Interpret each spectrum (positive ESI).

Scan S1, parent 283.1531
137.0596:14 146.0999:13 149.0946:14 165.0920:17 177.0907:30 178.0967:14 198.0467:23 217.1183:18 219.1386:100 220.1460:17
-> Assigned ions: 219.1386 C14H19O2+, 177.0907 C11H13O2+, 165.0920 C10H13O2+, 137.0596 C8H9O2+. Ion C15H23O5+, likely [M+H]+ of C15H22O5; structure open. Observed at 3.4 min.
Possible structures for C15H22O5 [M+H]+ (probability): artemisinin, CC1CCC2C(C)C(=O)OC3OC4(C)CCC1C32OO4, p=0.26 | Fascicularone K, CC1C2OC3C4C(CC4(C)C)C(CO)(C(=O)C2O)C13O, p=0.04 | CC1CCC2(O)C13CC(=O)C(C)(C(=O)C3O)C2(C)CO, p=0.04 | other, p=0.66

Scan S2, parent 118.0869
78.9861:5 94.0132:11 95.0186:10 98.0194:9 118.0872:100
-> Best ion formula, uncertain: C5H12NO2+. A better scan would help confirm this. Observed at 3.5 min.

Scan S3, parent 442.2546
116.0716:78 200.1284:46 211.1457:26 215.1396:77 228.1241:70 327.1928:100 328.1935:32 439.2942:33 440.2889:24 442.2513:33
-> Assigned ions: 327.1928 C16H27N2O5+, 228.1241 C11H18NO4+, 215.1396 C10H19N2O3+, 211.1457 C11H19N2O2+, 200.1284 C10H18NO3+, 116.0716 C5H10NO2+. Tentatively COC(=O)CCC(=O)NC(CC(C)C)C(=O)NC(C(=O)N1CCCC1C(=O)O)C(C)C or a related isomer (C21H35N3O7, [M+H]+). Likely class: Carboxylic acids and derivatives. Observed at 3.5 min.
Possible structures for C21H35N3O7 [M+H]+ (probability): COC(=O)CCC(=O)NC(CC(C)C)C(=O)NC(C(=O)N1CCCC1C(=O)O)C(C)C, p=0.11 | CC(C)CC(NC(=O)CCCC(=O)O)C(=O)NC(C(=O)N1CCCC1C(=O)O)C(C)C (in silico), p=0.03 | other, p=0.86

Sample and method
Species: Mus musculus
Acquired on: maXis
Preparation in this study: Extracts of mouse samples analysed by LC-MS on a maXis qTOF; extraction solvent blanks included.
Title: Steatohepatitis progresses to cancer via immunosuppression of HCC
